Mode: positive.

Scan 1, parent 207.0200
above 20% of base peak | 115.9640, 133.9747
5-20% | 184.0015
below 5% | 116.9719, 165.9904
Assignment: Reads as inorganic or metal-containing ion. A better scan would help confirm this. It comes off at 9.9 min.

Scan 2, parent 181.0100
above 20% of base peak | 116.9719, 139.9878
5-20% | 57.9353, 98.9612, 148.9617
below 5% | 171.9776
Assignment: Reads as inorganic or metal-containing ion. It comes off at 10.0 min.

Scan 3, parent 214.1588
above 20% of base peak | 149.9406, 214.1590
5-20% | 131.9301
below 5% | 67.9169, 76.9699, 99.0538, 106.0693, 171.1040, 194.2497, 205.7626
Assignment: Reads as inorganic or metal-containing ion. A better scan would help confirm this. It comes off at 9.7 min.

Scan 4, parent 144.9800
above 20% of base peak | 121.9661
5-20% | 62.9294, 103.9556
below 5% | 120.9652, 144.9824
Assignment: Reads as inorganic or metal-containing ion. A better scan would help confirm this. It comes off at 9.6 min.

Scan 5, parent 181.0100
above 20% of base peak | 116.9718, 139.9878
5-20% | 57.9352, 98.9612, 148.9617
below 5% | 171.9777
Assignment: Reads as inorganic or metal-containing ion. It comes off at 9.5 min.

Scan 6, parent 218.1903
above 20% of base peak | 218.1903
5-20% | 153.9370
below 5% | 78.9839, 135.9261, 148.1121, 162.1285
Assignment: Composition C15H24N+; not identified further. A better scan would help confirm this. It comes off at 9.7 min.

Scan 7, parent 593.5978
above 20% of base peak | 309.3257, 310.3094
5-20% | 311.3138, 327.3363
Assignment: Likely CCCCCCCCCCCCCCCCCC(=O)NCCNC(=O)CCCCCCCCCCCCCCCCC or a close isomer (C38H76N2O2, [M+H]+). Likely class: Fatty Acyls. It comes off at 9.7 min.
Assigned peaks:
  327.3363: C20H43N2O+
  310.3094: C20H40NO+
  309.3257: C20H41N2+
Chance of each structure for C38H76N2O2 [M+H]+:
  CCCCCCCCCCCCCCCCCC(=O)NCCNC(=O)CCCCCCCCCCCCCCCCC: 75%
  none of these: 25%

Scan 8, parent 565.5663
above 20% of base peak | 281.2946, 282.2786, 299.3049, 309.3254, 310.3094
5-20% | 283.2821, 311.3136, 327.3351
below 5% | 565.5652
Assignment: Likely N-[2-(hexadecanoylamino)ethyl]octadecanamide, CCCCCCCCCCCCCCCCCC(=O)NCCNC(=O)CCCCCCCCCCCCCCC or a close isomer (C36H72N2O2, [M+H]+). It comes off at 9.9 min.
Assigned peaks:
  565.5652: precursor
  310.3094: C20H40NO+
  309.3254: C20H41N2+
  299.3049: C18H39N2O+
  282.2786: C18H36NO+
  281.2946: C18H37N2+
Chance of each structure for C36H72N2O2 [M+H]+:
  N-[2-(hexadecanoylamino)ethyl]octadecanamide, CCCCCCCCCCCCCCCCCC(=O)NCCNC(=O)CCCCCCCCCCCCCCC: 73%
  none of these: 27%

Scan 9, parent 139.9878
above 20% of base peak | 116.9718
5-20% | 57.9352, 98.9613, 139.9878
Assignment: Reads as inorganic or metal-containing ion. It comes off at 9.9 min.

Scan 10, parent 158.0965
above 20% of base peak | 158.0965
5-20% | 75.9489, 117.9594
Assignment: Reads as inorganic or metal-containing ion. A better scan would help confirm this. It comes off at 9.8 min.

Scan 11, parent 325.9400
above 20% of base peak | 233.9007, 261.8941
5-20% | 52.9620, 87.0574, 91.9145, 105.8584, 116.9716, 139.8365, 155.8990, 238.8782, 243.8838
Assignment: Reads as inorganic or metal-containing ion. It comes off at 9.5 min.

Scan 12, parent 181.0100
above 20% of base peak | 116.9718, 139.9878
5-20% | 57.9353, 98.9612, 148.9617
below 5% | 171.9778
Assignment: Reads as inorganic or metal-containing ion. It comes off at 9.7 min.

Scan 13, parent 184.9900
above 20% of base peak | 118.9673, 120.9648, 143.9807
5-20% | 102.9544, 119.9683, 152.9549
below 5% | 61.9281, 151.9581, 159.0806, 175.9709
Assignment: Reads as inorganic or metal-containing ion. It comes off at 9.8 min.

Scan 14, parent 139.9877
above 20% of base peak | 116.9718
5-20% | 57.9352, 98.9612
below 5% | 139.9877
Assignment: Reads as inorganic or metal-containing ion. It comes off at 9.5 min.

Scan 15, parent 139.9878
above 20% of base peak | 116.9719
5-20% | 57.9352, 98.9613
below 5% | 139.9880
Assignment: Reads as inorganic or metal-containing ion. It comes off at 9.7 min.

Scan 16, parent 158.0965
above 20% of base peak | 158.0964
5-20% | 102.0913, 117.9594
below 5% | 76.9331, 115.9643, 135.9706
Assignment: Reads as inorganic or metal-containing ion. A better scan would help confirm this. It comes off at 9.6 min.

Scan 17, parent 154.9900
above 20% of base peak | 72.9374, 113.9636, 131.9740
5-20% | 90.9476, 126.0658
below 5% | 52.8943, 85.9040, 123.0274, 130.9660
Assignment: Reads as inorganic or metal-containing ion. It comes off at 9.5 min.

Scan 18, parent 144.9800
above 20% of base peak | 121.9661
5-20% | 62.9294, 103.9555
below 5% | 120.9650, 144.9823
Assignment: Reads as inorganic or metal-containing ion. A better scan would help confirm this. It comes off at 9.7 min.

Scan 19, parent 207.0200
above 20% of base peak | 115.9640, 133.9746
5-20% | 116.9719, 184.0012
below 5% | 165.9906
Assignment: Reads as inorganic or metal-containing ion. A better scan would help confirm this. It comes off at 9.6 min.

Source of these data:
Source: Rattus
Acquired on: Q Exactive
Preparation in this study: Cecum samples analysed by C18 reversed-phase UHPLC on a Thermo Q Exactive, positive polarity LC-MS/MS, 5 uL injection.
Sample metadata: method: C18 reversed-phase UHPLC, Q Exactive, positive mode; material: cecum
Dataset: SEED - Rat Cecum
